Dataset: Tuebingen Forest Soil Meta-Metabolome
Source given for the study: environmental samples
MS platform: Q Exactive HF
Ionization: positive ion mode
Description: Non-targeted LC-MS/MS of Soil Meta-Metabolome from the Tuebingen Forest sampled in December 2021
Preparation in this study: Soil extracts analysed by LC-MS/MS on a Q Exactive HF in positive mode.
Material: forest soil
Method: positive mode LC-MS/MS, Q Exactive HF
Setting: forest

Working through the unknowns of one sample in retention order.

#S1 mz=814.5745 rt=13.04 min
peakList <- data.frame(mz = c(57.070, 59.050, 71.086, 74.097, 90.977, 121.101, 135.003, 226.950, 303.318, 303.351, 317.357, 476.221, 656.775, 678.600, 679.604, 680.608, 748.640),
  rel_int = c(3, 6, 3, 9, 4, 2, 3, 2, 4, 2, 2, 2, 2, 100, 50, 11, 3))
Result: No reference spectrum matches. No formula scored well. Small ions: 74.097 C4H12N+, 59.050 C3H7O+.

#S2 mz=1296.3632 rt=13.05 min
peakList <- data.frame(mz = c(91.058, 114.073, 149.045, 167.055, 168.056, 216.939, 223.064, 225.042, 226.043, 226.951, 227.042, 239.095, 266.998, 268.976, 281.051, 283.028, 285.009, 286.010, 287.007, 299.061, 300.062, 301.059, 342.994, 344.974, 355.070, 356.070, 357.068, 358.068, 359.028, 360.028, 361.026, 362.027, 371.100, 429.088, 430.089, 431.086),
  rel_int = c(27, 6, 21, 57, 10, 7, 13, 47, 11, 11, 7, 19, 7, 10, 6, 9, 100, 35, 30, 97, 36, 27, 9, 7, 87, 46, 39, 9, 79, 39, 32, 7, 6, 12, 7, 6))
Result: Reads as siloxane background ion. Estimated probability 0.95.

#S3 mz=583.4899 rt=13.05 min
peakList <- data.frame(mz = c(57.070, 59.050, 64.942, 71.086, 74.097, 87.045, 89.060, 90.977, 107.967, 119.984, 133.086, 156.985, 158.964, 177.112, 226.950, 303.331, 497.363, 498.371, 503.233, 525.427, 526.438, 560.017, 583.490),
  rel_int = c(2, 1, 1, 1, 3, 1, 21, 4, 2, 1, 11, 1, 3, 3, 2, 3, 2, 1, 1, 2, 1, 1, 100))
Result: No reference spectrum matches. No formula scored well. Small ions: 89.060 C4H9O2+, 74.097 C4H12N+, 57.070 C4H9+.

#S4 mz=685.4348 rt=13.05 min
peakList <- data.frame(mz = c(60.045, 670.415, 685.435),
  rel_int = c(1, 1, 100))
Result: Likely Tris(2,4-di-tert-butylphenyl)phosphate, CC(C)(C)c1ccc(OP(=O)(Oc2ccc(C(C)(C)C)cc2C(C)(C)C)Oc2ccc(C(C)(C)C)cc2C(C)(C)C)c(C(C)(C)C)c1 (C42H63O4P, [M+Na]+). Likely class: Organic phosphoric acids and derivatives. This ion alone may not settle the call. Estimated probability 0.80.

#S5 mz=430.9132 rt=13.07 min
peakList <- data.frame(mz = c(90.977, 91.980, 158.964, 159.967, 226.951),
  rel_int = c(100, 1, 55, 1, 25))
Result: Probably not a sample metabolite as such: salt cluster ion, C6H6O12Na7+. Estimated probability 0.84.

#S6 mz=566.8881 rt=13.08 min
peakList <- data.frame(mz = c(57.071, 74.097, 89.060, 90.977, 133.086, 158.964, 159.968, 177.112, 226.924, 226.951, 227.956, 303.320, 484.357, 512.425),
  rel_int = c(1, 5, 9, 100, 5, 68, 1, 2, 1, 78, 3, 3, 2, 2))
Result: Reads as inorganic or metal-containing ion. Estimated probability 0.80.

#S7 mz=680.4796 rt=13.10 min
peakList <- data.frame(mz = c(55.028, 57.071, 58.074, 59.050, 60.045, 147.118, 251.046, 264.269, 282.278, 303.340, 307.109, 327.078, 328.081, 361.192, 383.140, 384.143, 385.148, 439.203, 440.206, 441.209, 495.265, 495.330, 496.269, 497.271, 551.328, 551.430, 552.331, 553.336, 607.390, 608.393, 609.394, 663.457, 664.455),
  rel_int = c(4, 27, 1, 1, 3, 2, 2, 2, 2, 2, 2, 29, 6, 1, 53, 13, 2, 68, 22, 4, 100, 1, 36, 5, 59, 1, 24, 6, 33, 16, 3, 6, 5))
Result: Assigned ions: 495.265 C30H40O4P+, 439.203 C26H32O4P+. Likely Tris(2,4-di-tert-butylphenyl)phosphate, CC(C)(C)c1ccc(OP(=O)(Oc2ccc(C(C)(C)C)cc2C(C)(C)C)Oc2ccc(C(C)(C)C)cc2C(C)(C)C)c(C(C)(C)C)c1 (C42H63O4P, [M+NH4]+). Likely class: Organic phosphoric acids and derivatives. Estimated probability 0.85.
Chance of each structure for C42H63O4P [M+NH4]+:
- 0.85 Tris(2,4-di-tert-butylphenyl)phosphate, CC(C)(C)c1ccc(OP(=O)(Oc2ccc(C(C)(C)C)cc2C(C)(C)C)Oc2ccc(C(C)(C)C)cc2C(C)(C)C)c(C(C)(C)C)c1
- 0.15 something else

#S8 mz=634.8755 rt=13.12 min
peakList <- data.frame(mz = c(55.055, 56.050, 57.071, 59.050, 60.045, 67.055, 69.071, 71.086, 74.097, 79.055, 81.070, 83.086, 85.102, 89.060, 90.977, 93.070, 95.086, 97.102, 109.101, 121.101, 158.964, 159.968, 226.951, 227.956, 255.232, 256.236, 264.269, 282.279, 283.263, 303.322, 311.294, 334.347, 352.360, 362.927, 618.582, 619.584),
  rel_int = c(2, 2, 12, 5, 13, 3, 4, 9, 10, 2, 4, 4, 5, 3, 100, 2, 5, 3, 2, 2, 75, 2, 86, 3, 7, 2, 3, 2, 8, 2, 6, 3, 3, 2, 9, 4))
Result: Reads as inorganic or metal-containing ion. A better scan would help confirm this. Estimated probability 0.78.

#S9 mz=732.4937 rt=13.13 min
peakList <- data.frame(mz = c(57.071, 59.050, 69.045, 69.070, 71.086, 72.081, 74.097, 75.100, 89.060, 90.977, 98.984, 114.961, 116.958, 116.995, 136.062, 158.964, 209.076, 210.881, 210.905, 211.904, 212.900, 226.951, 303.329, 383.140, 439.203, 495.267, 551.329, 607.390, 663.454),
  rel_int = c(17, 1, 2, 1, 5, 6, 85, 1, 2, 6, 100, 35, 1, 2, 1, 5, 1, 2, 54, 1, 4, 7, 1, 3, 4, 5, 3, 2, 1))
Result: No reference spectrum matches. No formula scored well. Small ions: 74.097 C4H12N+, 71.086 C5H11+.

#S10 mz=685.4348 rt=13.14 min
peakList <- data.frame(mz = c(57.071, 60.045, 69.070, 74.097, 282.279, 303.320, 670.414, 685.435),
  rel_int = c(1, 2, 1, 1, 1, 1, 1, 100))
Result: The ion is C42H63NaO4P+. This ion alone may not settle the call.

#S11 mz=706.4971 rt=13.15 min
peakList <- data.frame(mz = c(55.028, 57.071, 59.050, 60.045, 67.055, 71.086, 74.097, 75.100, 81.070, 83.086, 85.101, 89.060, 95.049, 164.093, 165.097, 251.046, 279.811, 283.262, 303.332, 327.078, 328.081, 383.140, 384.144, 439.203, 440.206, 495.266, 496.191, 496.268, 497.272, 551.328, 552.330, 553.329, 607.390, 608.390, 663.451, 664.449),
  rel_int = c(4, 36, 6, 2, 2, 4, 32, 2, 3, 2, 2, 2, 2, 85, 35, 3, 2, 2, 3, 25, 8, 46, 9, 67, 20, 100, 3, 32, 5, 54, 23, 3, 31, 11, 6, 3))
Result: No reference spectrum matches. No formula scored well. Small ions: 164.093 C7H10N5+, 74.097 C4H12N+, 59.050 C3H7O+.

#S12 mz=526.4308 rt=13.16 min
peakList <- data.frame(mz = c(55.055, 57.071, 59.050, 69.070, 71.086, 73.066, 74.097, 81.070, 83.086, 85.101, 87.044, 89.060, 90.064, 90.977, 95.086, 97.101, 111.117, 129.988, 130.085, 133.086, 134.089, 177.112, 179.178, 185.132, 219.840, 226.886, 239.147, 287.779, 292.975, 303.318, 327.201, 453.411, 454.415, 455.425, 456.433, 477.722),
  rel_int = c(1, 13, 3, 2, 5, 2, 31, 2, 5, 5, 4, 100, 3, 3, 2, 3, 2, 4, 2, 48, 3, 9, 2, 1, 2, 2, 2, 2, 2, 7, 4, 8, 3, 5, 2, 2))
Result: Fragment formulas: 71.086 C5H11+, 57.071 C4H9+. Ion formula probably C27H60NO8+. Likely class: Organooxygen compounds. Estimated probability 0.62.

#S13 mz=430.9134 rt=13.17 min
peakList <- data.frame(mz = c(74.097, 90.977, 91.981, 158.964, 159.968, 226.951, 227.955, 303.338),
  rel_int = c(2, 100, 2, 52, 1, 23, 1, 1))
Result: Probably not a sample metabolite as such: salt cluster ion, C6H6O12Na7+. Estimated probability 0.84.

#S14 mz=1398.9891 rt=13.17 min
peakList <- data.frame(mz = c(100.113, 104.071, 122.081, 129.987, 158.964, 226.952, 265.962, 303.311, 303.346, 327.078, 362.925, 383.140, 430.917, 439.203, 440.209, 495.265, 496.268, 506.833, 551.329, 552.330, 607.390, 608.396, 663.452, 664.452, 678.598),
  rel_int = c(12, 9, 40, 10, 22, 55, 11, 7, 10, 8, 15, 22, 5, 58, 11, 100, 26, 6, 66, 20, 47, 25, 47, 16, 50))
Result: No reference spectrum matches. No formula scored well. Small ions: 122.081 C4H12NO3+, 104.071 C4H10NO2+, 100.113 C6H14N+.

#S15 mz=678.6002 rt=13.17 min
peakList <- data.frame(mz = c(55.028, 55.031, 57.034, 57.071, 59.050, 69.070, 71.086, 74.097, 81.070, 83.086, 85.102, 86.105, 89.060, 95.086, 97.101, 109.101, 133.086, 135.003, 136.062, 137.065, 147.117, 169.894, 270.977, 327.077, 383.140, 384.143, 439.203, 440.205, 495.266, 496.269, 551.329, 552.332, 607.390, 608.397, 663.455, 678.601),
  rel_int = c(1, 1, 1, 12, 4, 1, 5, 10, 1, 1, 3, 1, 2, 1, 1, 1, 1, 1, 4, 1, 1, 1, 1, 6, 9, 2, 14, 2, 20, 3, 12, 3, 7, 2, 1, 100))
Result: The ion is C40H81NNaO5+. This ion alone may not settle the call.
